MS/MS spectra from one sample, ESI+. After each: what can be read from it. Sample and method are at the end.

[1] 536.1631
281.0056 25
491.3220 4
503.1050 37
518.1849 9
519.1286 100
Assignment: Likely siloxane background ion. This scan alone may not settle the call. (p = 0.93). RT 22.9 min.

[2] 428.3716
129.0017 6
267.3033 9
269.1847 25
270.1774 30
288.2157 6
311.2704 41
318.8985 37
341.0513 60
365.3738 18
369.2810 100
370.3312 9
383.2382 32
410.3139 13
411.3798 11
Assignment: Ion formula probably C25H50NO4+. Much of the strong signal is not assigned to this ion. RT 23.0 min.

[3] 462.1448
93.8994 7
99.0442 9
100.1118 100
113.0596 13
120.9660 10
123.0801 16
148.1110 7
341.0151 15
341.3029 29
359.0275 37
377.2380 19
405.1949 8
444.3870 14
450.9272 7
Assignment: Likely siloxane background ion. (p = 0.95). RT 23.0 min.

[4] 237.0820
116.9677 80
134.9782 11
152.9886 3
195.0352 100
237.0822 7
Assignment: Reads as calcium adduct ion (CaC8H21O3S+). (p = 0.93). RT 23.0 min.

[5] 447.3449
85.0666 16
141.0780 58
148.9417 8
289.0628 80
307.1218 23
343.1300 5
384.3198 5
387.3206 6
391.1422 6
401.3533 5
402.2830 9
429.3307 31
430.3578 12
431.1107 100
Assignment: Ion formula probably C28H47O4+. This scan alone may not settle the call. Much of the strong signal is not assigned to this ion. RT 23.1 min.

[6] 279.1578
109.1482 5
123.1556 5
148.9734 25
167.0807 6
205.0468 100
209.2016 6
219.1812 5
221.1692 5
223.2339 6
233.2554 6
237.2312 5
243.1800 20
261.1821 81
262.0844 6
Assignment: Ion formula C16H23O4+; adduct and structure open. This scan alone may not settle the call. Much of the strong signal is not assigned to this ion. RT 23.3 min.

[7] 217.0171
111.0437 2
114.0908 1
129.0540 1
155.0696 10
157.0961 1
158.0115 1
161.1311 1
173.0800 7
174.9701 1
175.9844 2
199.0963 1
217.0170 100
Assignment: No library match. No confident formula. Losses from the precursor: C3H6 to 174.9701. Fragments with one fitting formula: 111.0437 C6H7O2+. RT 23.3 min.

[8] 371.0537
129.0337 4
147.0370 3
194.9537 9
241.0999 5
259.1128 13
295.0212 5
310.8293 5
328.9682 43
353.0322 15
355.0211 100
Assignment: Likely metal adduct ion. This scan alone may not settle the call. (p = 0.64). RT 23.5 min.

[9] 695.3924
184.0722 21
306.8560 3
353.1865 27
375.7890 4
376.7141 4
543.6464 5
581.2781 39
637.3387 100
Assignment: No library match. Formula candidates: C32H59N2O14+ 0.26. RT 23.7 min.

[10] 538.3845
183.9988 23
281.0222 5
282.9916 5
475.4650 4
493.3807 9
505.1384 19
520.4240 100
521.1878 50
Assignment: Ion formula probably C27H57NO7P+. Much of the strong signal is not assigned to this ion. RT 23.7 min.

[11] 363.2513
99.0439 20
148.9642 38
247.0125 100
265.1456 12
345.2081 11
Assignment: Ion formula C22H35O4+; adduct and structure open. This scan alone may not settle the call. Much of the strong signal is not assigned to this ion. RT 23.8 min.

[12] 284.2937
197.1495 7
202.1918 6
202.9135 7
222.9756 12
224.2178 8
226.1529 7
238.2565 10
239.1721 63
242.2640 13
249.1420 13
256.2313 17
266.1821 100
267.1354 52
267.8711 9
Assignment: Ion formula probably C18H38NO+. Much of the strong signal is not assigned to this ion. RT 24.0 min.

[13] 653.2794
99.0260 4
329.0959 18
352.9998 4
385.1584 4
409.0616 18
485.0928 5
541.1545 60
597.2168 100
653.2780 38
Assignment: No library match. Formula candidates: C29H49O14S+ 0.33; C36H42N2NaO8+ 0.18. Losses from the precursor: C4H8 to 597.2168. RT 24.0 min.

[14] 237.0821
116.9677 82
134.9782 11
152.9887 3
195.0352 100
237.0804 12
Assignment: Reads as calcium adduct ion (CaC8H21O3S+). (p = 0.93). RT 24.1 min.

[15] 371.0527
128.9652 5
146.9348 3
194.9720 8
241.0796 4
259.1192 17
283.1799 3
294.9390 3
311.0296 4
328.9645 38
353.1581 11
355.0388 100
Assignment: Likely metal adduct ion. This scan alone may not settle the call. (p = 0.76). RT 24.7 min.

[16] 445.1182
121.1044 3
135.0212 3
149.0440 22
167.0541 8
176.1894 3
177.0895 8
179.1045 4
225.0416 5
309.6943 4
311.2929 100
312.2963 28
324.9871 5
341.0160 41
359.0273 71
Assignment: Likely siloxane background ion. (p = 0.95). RT 24.9 min.

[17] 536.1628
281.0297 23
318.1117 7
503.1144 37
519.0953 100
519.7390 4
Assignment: Likely siloxane background ion. This scan alone may not settle the call. (p = 0.93). RT 25.0 min.

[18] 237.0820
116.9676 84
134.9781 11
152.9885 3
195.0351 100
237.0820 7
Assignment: Reads as calcium adduct ion (CaC8H21O3S+). (p = 0.93). RT 25.2 min.

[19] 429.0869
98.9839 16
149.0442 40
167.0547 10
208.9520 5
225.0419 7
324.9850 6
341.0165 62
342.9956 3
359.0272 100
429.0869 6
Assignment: Likely siloxane background ion. (p = 0.95). RT 25.2 min.

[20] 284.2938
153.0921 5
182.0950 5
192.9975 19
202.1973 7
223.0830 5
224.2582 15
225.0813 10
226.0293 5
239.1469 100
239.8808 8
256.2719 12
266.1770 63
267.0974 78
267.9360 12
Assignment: Ion formula probably C18H38NO+. Much of the strong signal is not assigned to this ion. RT 25.2 min.

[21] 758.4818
184.0151 100
281.0383 67
282.0131 6
341.0553 6
355.1472 16 C28H19+
415.0923 8 C23H15N2O6+
429.0660 31
430.0829 6
503.0842 62
504.1797 12
573.5408 13
699.6200 17
740.4913 25
741.4119 8
Assignment: Ion formula probably C44H64N5O6+. Another ion of the same compound would help confirm this. (p = 0.57). RT 25.4 min.

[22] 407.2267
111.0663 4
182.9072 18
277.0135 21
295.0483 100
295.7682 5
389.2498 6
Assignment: Ion formula C20H39O4S2+; adduct and structure open. This scan alone may not settle the call. Much of the strong signal is not assigned to this ion. RT 25.5 min.

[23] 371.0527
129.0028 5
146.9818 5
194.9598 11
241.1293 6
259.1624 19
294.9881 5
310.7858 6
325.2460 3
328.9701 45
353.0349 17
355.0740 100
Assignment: Likely metal adduct ion. This scan alone may not settle the call. (p = 0.75). RT 25.7 min.

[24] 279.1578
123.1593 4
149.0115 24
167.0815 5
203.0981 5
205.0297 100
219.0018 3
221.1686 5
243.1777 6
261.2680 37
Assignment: Ion formula C16H23O4+; adduct and structure open. This scan alone may not settle the call. Much of the strong signal is not assigned to this ion. RT 25.8 min.

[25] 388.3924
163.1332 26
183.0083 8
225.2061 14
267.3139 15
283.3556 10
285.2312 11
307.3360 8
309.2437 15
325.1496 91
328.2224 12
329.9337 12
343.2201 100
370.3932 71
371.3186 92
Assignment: Ion formula probably C27H50N+. This scan alone may not settle the call. RT 26.0 min.

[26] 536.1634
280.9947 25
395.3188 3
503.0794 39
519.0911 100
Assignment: Likely siloxane background ion. This scan alone may not settle the call. (p = 0.93). RT 26.1 min.

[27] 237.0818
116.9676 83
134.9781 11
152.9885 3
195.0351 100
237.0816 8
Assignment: Reads as calcium adduct ion (CaC8H21O3S+). (p = 0.93). RT 26.2 min.

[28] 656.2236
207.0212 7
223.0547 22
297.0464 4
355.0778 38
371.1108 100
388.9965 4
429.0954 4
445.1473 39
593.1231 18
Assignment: Likely siloxane background ion. This scan alone may not settle the call. (p = 0.93). RT 26.4 min.

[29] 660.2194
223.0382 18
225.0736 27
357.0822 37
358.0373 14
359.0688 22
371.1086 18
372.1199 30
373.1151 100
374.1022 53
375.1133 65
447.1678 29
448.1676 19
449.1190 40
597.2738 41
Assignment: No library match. No confident formula. RT 26.5 min.

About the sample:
Sample origin: Mus musculus
Acquired on: LTQ Orbitrap Velos Pro
Run details: method: lipidomics LC-MS/MS positive mode, LTQ Orbitrap Velos Pro; material: lung; time: 2 days
Dataset: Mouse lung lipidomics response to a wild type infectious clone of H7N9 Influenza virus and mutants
